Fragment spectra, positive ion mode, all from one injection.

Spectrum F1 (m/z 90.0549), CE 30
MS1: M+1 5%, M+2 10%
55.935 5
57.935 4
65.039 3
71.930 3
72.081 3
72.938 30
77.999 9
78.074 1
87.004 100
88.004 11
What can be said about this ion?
Composition C3H8NO2+; not identified further. Much of the strong signal is not assigned to this ion. RT 199 s.

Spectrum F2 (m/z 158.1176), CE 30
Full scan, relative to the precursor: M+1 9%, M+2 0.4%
55.935 13
70.066 25 C4H8N+ loss of C4H8O2
72.938 2
88.968 2
90.948 2
95.085 13 C7H11+ loss of CH5NO2
97.008 3
106.992 2
108.958 1
112.076 19 C6H10NO+ loss of C2H6O
112.112 100 C7H14N+ loss of CH2O2
113.115 3
116.070 6 C5H10NO2+ loss of C3H6
125.002 8
125.961 2
128.951 7
135.945 4
146.961 9
148.018 1
148.977 2
153.955 4
158.117 7 C8H16NO2+ precursor
What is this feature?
C8H16NO2+; most likely C8H15NO2 as [M+H]+. No structure assigned. RT 199 s.
Candidates for C8H15NO2 [M+H]+, with the chance of each: 2-aminooct-5-enoic acid, CCC=CCCC(N)C(=O)O 0.47; not listed 0.53

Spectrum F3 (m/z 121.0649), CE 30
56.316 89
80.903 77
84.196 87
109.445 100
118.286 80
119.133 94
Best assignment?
Tentative composition C8H9O+. May be an in-source fragment. Much of the strong signal is not assigned to this ion. The spectrum may be mixed. RT 200 s.

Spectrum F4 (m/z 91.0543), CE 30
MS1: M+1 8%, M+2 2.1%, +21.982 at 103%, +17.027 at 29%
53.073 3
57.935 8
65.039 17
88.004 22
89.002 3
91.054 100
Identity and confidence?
Tentative composition C7H7+. This scan alone may not settle the call. RT 201 s.

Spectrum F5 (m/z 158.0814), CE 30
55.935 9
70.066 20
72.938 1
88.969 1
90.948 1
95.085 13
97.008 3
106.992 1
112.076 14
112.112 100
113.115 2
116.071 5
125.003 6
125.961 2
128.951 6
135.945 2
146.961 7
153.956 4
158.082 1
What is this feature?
C7H12NO3+; most likely C7H11NO3 as [M+H]+. No structure assigned. Much of the strong signal is not assigned to this ion. The spectrum may be mixed. RT 202 s.

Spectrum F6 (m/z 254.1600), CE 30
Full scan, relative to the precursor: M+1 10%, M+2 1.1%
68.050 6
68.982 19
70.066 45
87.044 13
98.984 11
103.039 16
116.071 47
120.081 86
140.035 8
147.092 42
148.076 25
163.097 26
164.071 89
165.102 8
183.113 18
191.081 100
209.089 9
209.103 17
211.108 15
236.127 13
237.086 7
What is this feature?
Tentative composition C10H24NO6+. This scan alone may not settle the call. Much of the strong signal is not assigned to this ion. RT 202 s.

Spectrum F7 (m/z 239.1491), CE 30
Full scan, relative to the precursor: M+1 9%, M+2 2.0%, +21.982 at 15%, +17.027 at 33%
57.070 1
68.957 3
71.086 2
89.060 100 C4H9O2+ (*CCOCCO)
95.085 2
107.070 7 C4H11O3+ (*OCCOCCO)
133.086 40
151.096 5 C6H15O4+ (*OCCOCCOCCO)
177.112 6 C8H17O4+ (*CCOCCOCCOCCO)
195.123 73 C8H19O5+ loss of C2H4O
199.886 1
239.148 2 C10H23O6+ precursor
Best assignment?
Likely pentaethylene glycol, OCCOCCOCCOCCOCCO (C10H22O6, [M+H]+). RT 202 s.
Candidates for C10H22O6 [M+H]+, with the chance of each: pentaethylene glycol, OCCOCCOCCOCCOCCO 0.88; not listed 0.12

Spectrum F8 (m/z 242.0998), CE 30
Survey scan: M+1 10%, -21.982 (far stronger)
69.070 5 C5H9+
70.024 3
83.061 9
84.045 80 C4H6NO+
85.051 3
86.097 100 C5H12N+
92.058 3
112.037 8 C3H7NNaO2+
129.066 26
132.102 43 C6H14NO2+
153.052 4
197.128 80
224.089 8 C9H15NNaO4+ loss of H2O
225.124 5
242.100 77 C9H17NNaO5+ precursor
Annotation?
Tentatively pantothenic acid, CC(C)(CO)C(O)C(=O)NCCC(=O)O (C9H17NO5, [M+Na]+). RT 202 s.
Candidates for C9H17NO5 [M+Na]+, with the chance of each: pantothenic acid, CC(C)(CO)C(O)C(=O)NCCC(=O)O 0.59; not listed 0.41

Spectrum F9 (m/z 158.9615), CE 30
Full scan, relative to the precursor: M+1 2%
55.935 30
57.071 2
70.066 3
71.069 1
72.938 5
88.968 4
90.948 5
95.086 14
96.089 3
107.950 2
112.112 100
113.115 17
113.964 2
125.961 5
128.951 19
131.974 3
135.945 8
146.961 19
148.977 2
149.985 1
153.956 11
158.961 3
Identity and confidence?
Reads as inorganic or metal-containing ion. RT 204 s.

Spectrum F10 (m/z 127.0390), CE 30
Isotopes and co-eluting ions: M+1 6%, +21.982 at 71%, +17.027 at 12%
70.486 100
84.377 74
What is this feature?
Composition C6H7O3+; not identified further. May be an in-source fragment. Much of the strong signal is not assigned to this ion. RT 204 s.

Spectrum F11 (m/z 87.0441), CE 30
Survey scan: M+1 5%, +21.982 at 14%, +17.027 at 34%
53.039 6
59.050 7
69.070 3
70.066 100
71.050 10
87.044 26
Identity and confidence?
Low-mass fragments fit 71.050 C4H7O+, 59.050 C3H7O+, 53.039 C4H5+. Formula: undetermined. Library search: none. RT 204 s.

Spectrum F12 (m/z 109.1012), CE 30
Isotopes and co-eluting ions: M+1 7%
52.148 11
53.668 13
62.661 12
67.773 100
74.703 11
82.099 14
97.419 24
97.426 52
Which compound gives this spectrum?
Tentative composition C8H13+. May be an in-source fragment. Much of the strong signal is not assigned to this ion. RT 205 s.

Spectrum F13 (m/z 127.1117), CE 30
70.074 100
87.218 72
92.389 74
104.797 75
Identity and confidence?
Tentative composition C8H15O+. This ion alone may not settle the call. Much of the strong signal is not assigned to this ion. The spectrum may be mixed. RT 205 s.

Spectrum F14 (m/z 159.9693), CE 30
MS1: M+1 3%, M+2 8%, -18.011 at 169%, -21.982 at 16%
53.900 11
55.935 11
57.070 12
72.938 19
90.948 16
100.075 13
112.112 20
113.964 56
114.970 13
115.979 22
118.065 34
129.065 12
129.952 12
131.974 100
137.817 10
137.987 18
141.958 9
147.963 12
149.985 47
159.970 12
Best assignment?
Reads as inorganic or metal-containing ion. RT 205 s.

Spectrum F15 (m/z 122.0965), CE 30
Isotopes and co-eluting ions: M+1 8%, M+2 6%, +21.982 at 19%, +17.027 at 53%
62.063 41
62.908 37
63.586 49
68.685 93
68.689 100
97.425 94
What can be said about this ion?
Composition C8H12N+; not identified further. May be an in-source fragment. Much of the strong signal is not assigned to this ion. RT 206 s.

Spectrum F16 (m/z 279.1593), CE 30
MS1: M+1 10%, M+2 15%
52.983 2
57.070 15 C4H9+
59.050 6 C3H7O+
70.066 4
86.891 2
87.044 4
116.070 16
120.080 5
132.081 3
136.076 18
149.024 100 C8H5O3+
152.914 2
167.034 5 C8H7O4+
234.113 8
262.107 4
What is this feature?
C16H23O4+; most likely C16H22O4 as [M+H]+. No structure assigned. RT 206 s.
Candidates for C16H22O4 [M+H]+, with the chance of each: Diisobutyl phthalate, CC(C)COC(=O)c1ccccc1C(=O)OCC(C)C 0.23; Octyl hydrogen phthalate, CCCCCCCCOC(=O)c1ccccc1C(=O)O 0.10; Dibutyl phthalate, CCCCOC(=O)c1ccccc1C(=O)OCCCC 0.08; not listed 0.59

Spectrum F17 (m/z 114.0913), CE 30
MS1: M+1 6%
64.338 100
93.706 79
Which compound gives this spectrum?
Tentative composition C6H12NO+. This scan alone may not settle the call. Much of the strong signal is not assigned to this ion. RT 209 s.

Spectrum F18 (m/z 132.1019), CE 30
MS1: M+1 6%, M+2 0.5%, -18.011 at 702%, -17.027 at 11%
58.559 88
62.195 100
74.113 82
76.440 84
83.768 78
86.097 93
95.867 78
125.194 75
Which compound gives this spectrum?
Composition C6H14NO2+; not identified further. This scan alone may not settle the call. Much of the strong signal is not assigned to this ion. RT 209 s.

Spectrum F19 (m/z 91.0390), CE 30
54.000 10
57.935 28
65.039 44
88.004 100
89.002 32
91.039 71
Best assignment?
Tentative composition C3H7O3+. The spectrum may be mixed. RT 209 s.

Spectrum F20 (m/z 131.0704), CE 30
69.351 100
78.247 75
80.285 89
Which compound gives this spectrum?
Tentative composition C6H11O3+. This scan alone may not settle the call. Much of the strong signal is not assigned to this ion. The spectrum may be mixed. RT 209 s.

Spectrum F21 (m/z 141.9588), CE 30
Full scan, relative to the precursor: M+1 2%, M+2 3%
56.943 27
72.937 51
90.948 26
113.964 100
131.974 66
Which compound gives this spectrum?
Reads as inorganic or metal-containing ion. RT 209 s.

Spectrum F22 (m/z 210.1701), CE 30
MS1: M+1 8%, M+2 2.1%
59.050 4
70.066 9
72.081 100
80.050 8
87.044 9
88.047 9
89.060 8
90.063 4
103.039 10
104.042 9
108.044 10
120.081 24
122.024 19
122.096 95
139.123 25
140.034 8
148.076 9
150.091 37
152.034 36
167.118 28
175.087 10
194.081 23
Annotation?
Tentative composition C9H24NO4+. The call may need more than this one scan. RT 211 s.

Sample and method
Instrument: Thermo Scientific Q Exactive Plus
Repository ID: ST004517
